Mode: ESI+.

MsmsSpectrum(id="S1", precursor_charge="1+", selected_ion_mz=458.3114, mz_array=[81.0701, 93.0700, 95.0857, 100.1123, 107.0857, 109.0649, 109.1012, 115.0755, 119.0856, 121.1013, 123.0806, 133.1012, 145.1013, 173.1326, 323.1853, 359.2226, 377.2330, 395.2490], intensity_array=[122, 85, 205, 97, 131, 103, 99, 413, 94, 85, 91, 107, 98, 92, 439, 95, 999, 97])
C24H44NO7+; most likely C24H40O7 as [M+NH4]+. No structure assigned. Confidence 0.72. Retention 10.3 min.
Annotated peaks: 377.2330 C22H33O5+ (loss of C2H11NO2); 359.2226 C22H31O4+ (loss of C2H13NO3); 173.1326 C13H17+; 133.1012 C10H13+; 123.0806 C8H11O+; 121.1013 C9H13+; 119.0856 C9H11+; 115.0755 C6H11O2+; 109.1012 C8H13+; 109.0649 C7H9O+; 107.0857 C8H11+; 95.0857 C7H11+; 93.0700 C7H9+; 81.0701 C6H9+

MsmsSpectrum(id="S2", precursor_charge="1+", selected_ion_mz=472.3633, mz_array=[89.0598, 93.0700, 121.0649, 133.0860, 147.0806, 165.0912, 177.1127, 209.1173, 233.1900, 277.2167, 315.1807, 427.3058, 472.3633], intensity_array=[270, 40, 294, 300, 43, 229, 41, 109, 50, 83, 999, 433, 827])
Tentatively CCOCCOCCOCCOCCOCCOc1ccc(C(C)(C)CC(C)(C)C)cc1 or a related isomer (C26H46O6, [M+NH4]+). Confidence 0.50. Retention 10.5 min.
Possible structures for C26H46O6 [M+NH4]+ (probability): CCOCCOCCOCCOCCOCCOc1ccc(C(C)(C)CC(C)(C)C)cc1 (0.12); CCCCCCCC(C)(C)c1ccc(OCCOCCOCCOCCOCCO)cc1 (in silico) (0.03); other (0.85)
Annotated peaks: 472.3633 C26H50NO6+ (precursor); 427.3058 C24H43O6+ (loss of C2H7N); 315.1807 C16H27O6+; 233.1900 C16H25O+; 209.1173 C12H17O3+; 165.0912 C10H13O2+; 147.0806 C10H11O+; 121.0649 C8H9O+; 93.0700 C7H9+

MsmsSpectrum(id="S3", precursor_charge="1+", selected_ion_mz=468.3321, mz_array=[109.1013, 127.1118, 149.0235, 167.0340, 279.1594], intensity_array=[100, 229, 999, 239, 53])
Ion formula probably C26H46NO6+. Confidence 0.69. Retention 10.5 min.
Annotated peaks: 279.1594 C16H23O4+; 167.0340 C8H7O4+; 149.0235 C8H5O3+; 127.1118 C8H15O+; 109.1013 C8H13+

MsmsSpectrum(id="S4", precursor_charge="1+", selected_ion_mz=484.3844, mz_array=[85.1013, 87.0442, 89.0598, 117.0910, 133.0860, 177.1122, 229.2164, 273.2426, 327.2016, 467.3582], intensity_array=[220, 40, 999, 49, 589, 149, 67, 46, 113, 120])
Tentatively CCCCCCCCCCOCCOCCOCCOCCOCCOCCOCCO or a related isomer (C24H50O8, [M+NH4]+). Class: Organooxygen compounds. Confidence 0.66. Retention 10.4 min.
Possible structures for C24H50O8 [M+NH4]+ (probability): CCCCCCCCCCOCCOCCOCCOCCOCCOCCOCCO (0.66); other (0.34)
Annotated peaks: 467.3582 C24H51O8+ (loss of NH3); 327.2016 C14H31O8+; 229.2164 C14H29O2+; 177.1122 C8H17O4+; 133.0860 C6H13O3+; 117.0910 C6H13O2+; 89.0598 C4H9O2+; 87.0442 C4H7O2+; 85.1013 C6H13+

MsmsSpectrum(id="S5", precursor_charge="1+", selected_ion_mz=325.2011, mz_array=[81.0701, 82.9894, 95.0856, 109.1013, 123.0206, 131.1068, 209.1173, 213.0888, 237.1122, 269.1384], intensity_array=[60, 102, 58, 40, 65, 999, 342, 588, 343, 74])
C18H29O5+; most likely C18H28O5 as [M+H]+. No structure assigned. Confidence 0.87. Retention 10.2 min.
Annotated peaks: 269.1384 C14H21O5+ (loss of C4H8); 237.1122 C13H17O4+ (loss of C5H12O); 209.1173 C12H17O3+; 131.1068 C7H15O2+; 109.1013 C8H13+; 95.0856 C7H11+; 81.0701 C6H9+

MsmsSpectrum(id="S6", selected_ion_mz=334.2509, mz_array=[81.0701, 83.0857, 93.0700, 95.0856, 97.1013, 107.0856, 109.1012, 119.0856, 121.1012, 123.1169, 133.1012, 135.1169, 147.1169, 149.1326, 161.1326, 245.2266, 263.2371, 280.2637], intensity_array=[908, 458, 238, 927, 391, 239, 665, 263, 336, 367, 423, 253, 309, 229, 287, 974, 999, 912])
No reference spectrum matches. Candidate ion formulas, none certain: C17H37NO3P+ 0.16. Fragments with one fitting formula: 161.1326 C12H17+, 149.1326 C11H17+, 147.1169 C11H15+, 135.1169 C10H15+, 133.1012 C10H13+, 123.1169 C9H15+, 121.1012 C9H13+, 119.0856 C9H11+, 109.1012 C8H13+, 107.0856 C8H11+, 97.1013 C7H13+, 95.0856 C7H11+, 93.0700 C7H9+, 83.0857 C6H11+, 81.0701 C6H9+. Retention 10.5 min.

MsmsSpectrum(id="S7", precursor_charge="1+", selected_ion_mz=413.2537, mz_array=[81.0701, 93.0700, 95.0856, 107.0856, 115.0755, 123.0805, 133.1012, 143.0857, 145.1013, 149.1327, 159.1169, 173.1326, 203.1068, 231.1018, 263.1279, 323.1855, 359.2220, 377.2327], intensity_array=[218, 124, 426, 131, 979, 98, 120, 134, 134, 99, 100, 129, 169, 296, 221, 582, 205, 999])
C22H37O7+; most likely C22H36O7 as [M+H]+. No structure assigned. Confidence 0.87. Retention 10.3 min.
Annotated peaks: 377.2327 C22H33O5+ (loss of 2 H2O); 359.2220 C22H31O4+ (loss of 3 H2O); 323.1855 C18H27O5+ (loss of C4H10O2); 203.1068 C13H15O2+; 173.1326 C13H17+; 159.1169 C12H15+; 149.1327 C11H17+; 143.0857 C11H11+; 133.1012 C10H13+; 123.0805 C8H11O+; 115.0755 C6H11O2+; 107.0856 C8H11+; 95.0856 C7H11+; 93.0700 C7H9+; 81.0701 C6H9+

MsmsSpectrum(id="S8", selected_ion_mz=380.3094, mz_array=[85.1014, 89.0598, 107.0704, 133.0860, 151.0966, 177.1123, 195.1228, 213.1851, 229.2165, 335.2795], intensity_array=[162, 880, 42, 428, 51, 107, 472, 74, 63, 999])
Ion formula probably C20H43O6+. What was isolated is the M+1 isotope of that ion. Confidence 0.55. Retention 10.5 min.

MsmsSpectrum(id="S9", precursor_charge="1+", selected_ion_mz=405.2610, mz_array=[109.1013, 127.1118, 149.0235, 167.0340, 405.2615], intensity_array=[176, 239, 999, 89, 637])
C22H38NaO5+; most likely C22H38O5 as [M+Na]+. No structure assigned. This ion alone may not settle the call. Confidence 0.83. Retention 10.5 min.
Annotated peaks: 405.2615 C22H38NaO5+ (precursor); 167.0340 C8H7O4+; 149.0235 C8H5O3+; 127.1118 C8H15O+; 109.1013 C8H13+

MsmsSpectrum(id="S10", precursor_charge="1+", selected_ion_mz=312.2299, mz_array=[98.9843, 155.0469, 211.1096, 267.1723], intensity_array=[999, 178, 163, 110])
C14H35NO4P+; most likely C14H31O4P as [M+NH4]+. No structure assigned. Confidence 0.72. Retention 10.3 min.
Possible structures for C14H31O4P [M+NH4]+ (probability): dibutyl hexyl phosphate, CCCCCCOP(=O)(OCCCC)OCCCC (0.11); butyl ethyl octyl phosphate, CCCCCCCCOP(=O)(OCC)OCCCC (0.04); other (0.85)
Annotated peaks: 267.1723 C12H28O4P+ (loss of C2H7N); 211.1096 C8H20O4P+; 155.0469 C4H12O4P+; 98.9843 H4O4P+

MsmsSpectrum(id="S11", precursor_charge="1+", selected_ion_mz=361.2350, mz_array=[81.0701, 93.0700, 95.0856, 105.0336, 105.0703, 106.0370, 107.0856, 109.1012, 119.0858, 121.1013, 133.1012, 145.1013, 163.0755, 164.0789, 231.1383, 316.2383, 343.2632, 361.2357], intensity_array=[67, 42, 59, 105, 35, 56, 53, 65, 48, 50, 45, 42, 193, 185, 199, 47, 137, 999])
Ion formula probably C20H34NaO4+. A better scan would help confirm this. Confidence 0.72. Retention 10.5 min.
Annotated peaks: 361.2357 C20H34NaO4+ (precursor); 163.0755 C10H11O2+; 133.1012 C10H13+; 121.1013 C9H13+; 119.0858 C9H11+; 109.1012 C8H13+; 107.0856 C8H11+; 105.0703 C8H9+; 105.0336 C7H5O+; 95.0856 C7H11+; 93.0700 C7H9+; 81.0701 C6H9+

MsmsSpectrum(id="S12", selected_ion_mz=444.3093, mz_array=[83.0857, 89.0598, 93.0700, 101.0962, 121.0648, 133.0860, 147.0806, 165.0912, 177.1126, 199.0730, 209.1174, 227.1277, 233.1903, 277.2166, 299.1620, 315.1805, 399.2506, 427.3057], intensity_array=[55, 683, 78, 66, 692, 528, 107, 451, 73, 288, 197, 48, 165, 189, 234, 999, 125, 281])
Ion formula probably C20H47NO7P+. A better scan would help confirm this. Confidence 0.83. Retention 10.5 min.
Annotated peaks: 399.2506 C18H40O7P+ (loss of C2H7N); 299.1620 C12H28O6P+; 277.2166 C18H29O2+; 233.1903 C16H25O+; 227.1277 C12H19O4+; 209.1174 C12H17O3+; 199.0730 C6H16O5P+; 177.1126 C8H17O4+; 165.0912 C10H13O2+; 147.0806 C10H11O+; 133.0860 C6H13O3+; 121.0648 C8H9O+; 101.0962 C6H13O+; 93.0700 C7H9+; 89.0598 C4H9O2+; 83.0857 C6H11+

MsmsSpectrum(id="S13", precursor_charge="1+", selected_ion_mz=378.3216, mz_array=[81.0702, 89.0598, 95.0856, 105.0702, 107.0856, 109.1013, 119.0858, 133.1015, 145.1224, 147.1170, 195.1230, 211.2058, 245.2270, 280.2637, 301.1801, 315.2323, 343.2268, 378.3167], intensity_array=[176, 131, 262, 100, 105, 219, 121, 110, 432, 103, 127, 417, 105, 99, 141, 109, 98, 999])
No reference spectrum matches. Candidate ion formulas, none certain: C20H44NO5+ 0.62. Under C20H44NO5+: peaks explained: 280.2637 C18H34NO+, 245.2270 C18H29+, 195.1230 C8H19O5+, 147.1170 C11H15+, 145.1224 C8H17O2+, 133.1015 C10H13+, 119.0858 C9H11+, 109.1013 C8H13+, 107.0856 C8H11+, 105.0702 C8H9+, 95.0856 C7H11+, 81.0702 C6H9+. Retention 10.4 min.

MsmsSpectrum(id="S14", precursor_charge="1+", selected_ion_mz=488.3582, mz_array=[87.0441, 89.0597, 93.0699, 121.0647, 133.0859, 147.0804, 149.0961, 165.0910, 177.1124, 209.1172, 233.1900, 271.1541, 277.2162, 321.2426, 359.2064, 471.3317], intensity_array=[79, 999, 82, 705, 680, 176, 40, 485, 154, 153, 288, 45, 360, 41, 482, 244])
[M+NH4]+ of C26H46O7, probably CC(C)(C)CC(C)(C)c1ccc(OCCOCCOCCOCCOCCOCCO)cc1. Class: Benzene and substituted derivatives. Confidence 0.78. Retention 10.5 min.
Possible structures for C26H46O7 [M+NH4]+ (probability): CC(C)(C)CC(C)(C)c1ccc(OCCOCCOCCOCCOCCOCCO)cc1 (0.78); other (0.22)
Annotated peaks: 471.3317 C26H47O7+ (loss of NH3); 359.2064 C18H31O7+ (*c1ccc(OCCOCCOCCOCCOCCOCCO)cc1); 271.1541 C14H23O5+; 233.1900 C16H25O+ (*CCOc1ccc(C(C)(C)CC(C)(C)C)cc1); 209.1172 C12H17O3+; 165.0910 C10H13O2+; 149.0961 C10H13O+; 147.0804 C10H11O+; 121.0647 C8H9O+; 93.0699 C7H9+; 87.0441 C4H7O2+

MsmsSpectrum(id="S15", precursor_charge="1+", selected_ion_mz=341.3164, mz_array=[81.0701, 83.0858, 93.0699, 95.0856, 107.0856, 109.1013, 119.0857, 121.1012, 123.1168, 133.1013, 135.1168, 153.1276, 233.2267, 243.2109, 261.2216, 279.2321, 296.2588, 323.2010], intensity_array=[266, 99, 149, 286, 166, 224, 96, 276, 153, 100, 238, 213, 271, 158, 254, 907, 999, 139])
Ion formula probably C20H41N2O2+. This ion alone may not settle the call. Confidence 0.83. Retention 10.4 min.
Annotated peaks: 296.2588 C18H34NO2+ (loss of C2H7N); 233.2267 C17H29+; 153.1276 C10H17O+; 135.1168 C10H15+; 133.1013 C10H13+; 123.1168 C9H15+; 121.1012 C9H13+; 119.0857 C9H11+; 109.1013 C8H13+; 107.0856 C8H11+; 95.0856 C7H11+; 93.0699 C7H9+; 83.0858 C6H11+; 81.0701 C6H9+

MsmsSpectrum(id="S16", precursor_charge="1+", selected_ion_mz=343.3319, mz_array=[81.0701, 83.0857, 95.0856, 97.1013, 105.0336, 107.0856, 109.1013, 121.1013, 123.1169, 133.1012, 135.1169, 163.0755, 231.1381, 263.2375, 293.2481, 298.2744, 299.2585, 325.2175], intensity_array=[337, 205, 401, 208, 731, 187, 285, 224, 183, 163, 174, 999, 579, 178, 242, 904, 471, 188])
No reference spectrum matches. Candidate ion formulas, none certain: C20H43N2O2+ 0.25. Precursor loses C2H7N to 298.2744. Fragments with one fitting formula: 135.1169 C10H15+, 133.1012 C10H13+, 123.1169 C9H15+, 121.1013 C9H13+, 109.1013 C8H13+, 107.0856 C8H11+, 97.1013 C7H13+, 95.0856 C7H11+, 83.0857 C6H11+, 81.0701 C6H9+. Retention 10.6 min.

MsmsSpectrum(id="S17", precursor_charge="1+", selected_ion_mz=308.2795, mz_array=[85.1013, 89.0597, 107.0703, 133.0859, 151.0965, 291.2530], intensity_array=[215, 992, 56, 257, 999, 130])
Tentatively 2-[2-(2-decoxyethoxy)ethoxy]ethanol, CCCCCCCCCCOCCOCCOCCO or a related isomer (C16H34O4, [M+NH4]+). Class: Organooxygen compounds. Confidence 0.56. Retention 10.4 min.
Possible structures for C16H34O4 [M+NH4]+ (probability): 2-[2-(2-decoxyethoxy)ethoxy]ethanol, CCCCCCCCCCOCCOCCOCCO (0.56); 2-[2-[2-(8-methylnonoxy)ethoxy]ethoxy]ethanol, CC(C)CCCCCCCOCCOCCOCCO (0.11); other (0.33)
Annotated peaks: 291.2530 C16H35O4+ (loss of NH3); 151.0965 C6H15O4+; 107.0703 C4H11O3+; 85.1013 C6H13+

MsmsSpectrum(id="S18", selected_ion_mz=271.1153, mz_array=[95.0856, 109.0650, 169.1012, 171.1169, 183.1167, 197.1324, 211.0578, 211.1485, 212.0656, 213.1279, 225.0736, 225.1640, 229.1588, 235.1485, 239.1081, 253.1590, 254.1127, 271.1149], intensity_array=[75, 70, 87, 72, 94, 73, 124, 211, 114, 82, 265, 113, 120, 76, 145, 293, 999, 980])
Ion formula probably C11H20NaO6+. The call may need more than this one scan. Confidence 0.79. Retention 10.2 min.
Annotated peaks: 271.1149 C11H20NaO6+ (precursor); 225.0736 C9H14NaO5+ (loss of C2H6O); 211.0578 C8H12NaO5+ (loss of C3H8O); 109.0650 C7H9O+; 95.0856 C7H11+

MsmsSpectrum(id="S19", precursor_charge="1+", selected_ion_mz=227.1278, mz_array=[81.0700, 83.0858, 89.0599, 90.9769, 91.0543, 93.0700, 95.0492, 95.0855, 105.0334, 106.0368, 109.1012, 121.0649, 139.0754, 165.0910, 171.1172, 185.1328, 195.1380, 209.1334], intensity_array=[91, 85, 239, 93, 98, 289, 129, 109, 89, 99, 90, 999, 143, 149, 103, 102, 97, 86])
Tentatively 2-[2-(2-phenoxyethoxy)ethoxy]ethanol, OCCOCCOCCOc1ccccc1 (C12H18O4, [M+H]+). Confidence 0.55. Retention 10.5 min.
Possible structures for C12H18O4 [M+H]+ (probability): 2-[2-(2-phenoxyethoxy)ethoxy]ethanol, OCCOCCOCCOc1ccccc1 (0.55); 2-[1-(2-phenoxyethoxy)ethoxy]ethanol, CC(OCCO)OCCOc1ccccc1 (0.05); other (0.40)
Annotated peaks: 165.0910 C10H13O2+ (loss of C2H6O2); 139.0754 C8H11O2+ (loss of C4H8O2); 121.0649 C8H9O+; 109.1012 C8H13+; 105.0334 C7H5O+; 95.0855 C7H11+; 95.0492 C6H7O+; 93.0700 C7H9+; 91.0543 C7H7+; 89.0599 C4H9O2+; 83.0858 C6H11+; 81.0700 C6H9+

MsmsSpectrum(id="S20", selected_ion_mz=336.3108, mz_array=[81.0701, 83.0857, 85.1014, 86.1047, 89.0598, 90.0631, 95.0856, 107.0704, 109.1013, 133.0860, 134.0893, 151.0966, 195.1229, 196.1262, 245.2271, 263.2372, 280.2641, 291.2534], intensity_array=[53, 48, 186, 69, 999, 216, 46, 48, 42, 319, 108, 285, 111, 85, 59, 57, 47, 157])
[M+NH4]+ of C18H38O4; probably Triethylene Glycol Monododecyl Ether, CCCCCCCCCCCCOCCOCCOCCO or a near isomer. Confidence 0.78. Retention 10.5 min.
Possible structures for C18H38O4 [M+NH4]+ (probability): Triethylene Glycol Monododecyl Ether, CCCCCCCCCCCCOCCOCCOCCO (0.31); other (0.69)
Annotated peaks: 291.2534 C16H35O4+ (loss of C2H7N); 151.0966 C6H15O4+; 109.1013 C8H13+; 107.0704 C4H11O3+; 95.0856 C7H11+; 85.1014 C6H13+; 83.0857 C6H11+; 81.0701 C6H9+

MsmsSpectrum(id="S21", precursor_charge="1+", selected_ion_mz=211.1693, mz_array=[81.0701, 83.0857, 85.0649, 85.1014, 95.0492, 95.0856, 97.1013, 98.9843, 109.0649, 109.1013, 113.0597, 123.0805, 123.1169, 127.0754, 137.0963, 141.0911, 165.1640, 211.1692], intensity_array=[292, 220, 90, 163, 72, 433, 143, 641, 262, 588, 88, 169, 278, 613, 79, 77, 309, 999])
C13H23O2+; most likely C13H22O2 as [M+H]+. No structure assigned. Confidence 0.97. Retention 10.3 min.
Annotated peaks: 211.1692 C13H23O2+ (precursor); 165.1640 C12H21+ (loss of CH2O2); 141.0911 C8H13O2+ (loss of C5H10); 137.0963 C9H13O+ (loss of C4H10O); 127.0754 C7H11O2+ (loss of C6H12); 123.1169 C9H15+ (loss of C4H8O2); 123.0805 C8H11O+ (loss of C5H12O); 113.0597 C6H9O2+ (loss of C7H14); 109.1013 C8H13+; 109.0649 C7H9O+; 97.1013 C7H13+; 95.0856 C7H11+; 95.0492 C6H7O+; 85.1014 C6H13+; 85.0649 C5H9O+; 83.0857 C6H11+; 81.0701 C6H9+

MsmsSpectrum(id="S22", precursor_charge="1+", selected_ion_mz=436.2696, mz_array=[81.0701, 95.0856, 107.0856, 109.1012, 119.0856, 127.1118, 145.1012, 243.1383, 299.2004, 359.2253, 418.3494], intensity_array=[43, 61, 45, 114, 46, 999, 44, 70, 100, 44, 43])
Ion formula probably C24H38NO6+. Confidence 0.84. Retention 10.4 min.
Annotated peaks: 299.2004 C20H27O2+; 243.1383 C16H19O2+; 127.1118 C8H15O+; 119.0856 C9H11+; 109.1012 C8H13+; 107.0856 C8H11+; 95.0856 C7H11+; 81.0701 C6H9+

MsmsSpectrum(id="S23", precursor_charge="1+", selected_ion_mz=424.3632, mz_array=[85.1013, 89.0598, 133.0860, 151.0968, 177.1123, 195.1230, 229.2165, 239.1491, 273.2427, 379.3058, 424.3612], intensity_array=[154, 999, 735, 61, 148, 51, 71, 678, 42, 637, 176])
Tentatively Laureth-5, CCCCCCCCCCCCOCCOCCOCCOCCOCCO or a related isomer (C22H46O6, [M+NH4]+). Class: Organooxygen compounds. Confidence 0.69. Retention 10.4 min.
Possible structures for C22H46O6 [M+NH4]+ (probability): Laureth-5, CCCCCCCCCCCCOCCOCCOCCOCCOCCO (0.69); CCCCCCCC(C)CCCOCCOCCOCCOCCOCCO (0.03); CCCCCCCCC(C)CCOCCOCCOCCOCCOCCO (0.03); other (0.25)
Annotated peaks: 424.3612 C22H50NO6+ (precursor); 379.3058 C20H43O6+ (loss of C2H7N); 239.1491 C10H23O6+; 229.2165 C14H29O2+; 195.1230 C8H19O5+; 151.0968 C6H15O4+; 85.1013 C6H13+

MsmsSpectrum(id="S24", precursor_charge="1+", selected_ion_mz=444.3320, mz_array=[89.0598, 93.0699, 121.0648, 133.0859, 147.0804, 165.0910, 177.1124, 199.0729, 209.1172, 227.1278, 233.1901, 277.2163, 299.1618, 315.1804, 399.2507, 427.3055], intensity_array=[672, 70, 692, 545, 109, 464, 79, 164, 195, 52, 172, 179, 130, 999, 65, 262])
[M+NH4]+ of C24H42O6, probably CC(C)(C)CC(C)(C)c1ccc(OCCOCCOCCOCCOCCO)cc1. Class: Benzene and substituted derivatives. Confidence 0.76. Retention 10.5 min.
Possible structures for C24H42O6 [M+NH4]+ (probability): CC(C)(C)CC(C)(C)c1ccc(OCCOCCOCCOCCOCCO)cc1 (0.76); other (0.24)
Annotated peaks: 427.3055 C24H43O6+ (loss of NH3); 315.1804 C16H27O6+ (*c1ccc(OCCOCCOCCOCCOCCO)cc1); 233.1901 C16H25O+ (*CCOc1ccc(C(C)(C)CC(C)(C)C)cc1); 227.1278 C12H19O4+; 209.1172 C12H17O3+; 165.0910 C10H13O2+; 147.0804 C10H11O+; 121.0648 C8H9O+; 93.0699 C7H9+

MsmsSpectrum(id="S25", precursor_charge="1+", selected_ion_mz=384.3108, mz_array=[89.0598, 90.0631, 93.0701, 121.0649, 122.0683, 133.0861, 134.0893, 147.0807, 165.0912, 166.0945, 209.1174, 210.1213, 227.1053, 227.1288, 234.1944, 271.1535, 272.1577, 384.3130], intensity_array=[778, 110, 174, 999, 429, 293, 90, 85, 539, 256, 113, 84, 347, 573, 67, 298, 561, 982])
C22H42NO4+; most likely C22H38O4 as [M+NH4]+. No structure assigned. Confidence 0.86. Retention 10.5 min.
Annotated peaks: 384.3130 C22H42NO4+ (precursor); 227.1288 C12H19O4+; 209.1174 C12H17O3+; 165.0912 C10H13O2+; 147.0807 C10H11O+; 121.0649 C8H9O+; 93.0701 C7H9+

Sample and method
Source given for the study: environmental samples
Acquired on: Q Exactive
Study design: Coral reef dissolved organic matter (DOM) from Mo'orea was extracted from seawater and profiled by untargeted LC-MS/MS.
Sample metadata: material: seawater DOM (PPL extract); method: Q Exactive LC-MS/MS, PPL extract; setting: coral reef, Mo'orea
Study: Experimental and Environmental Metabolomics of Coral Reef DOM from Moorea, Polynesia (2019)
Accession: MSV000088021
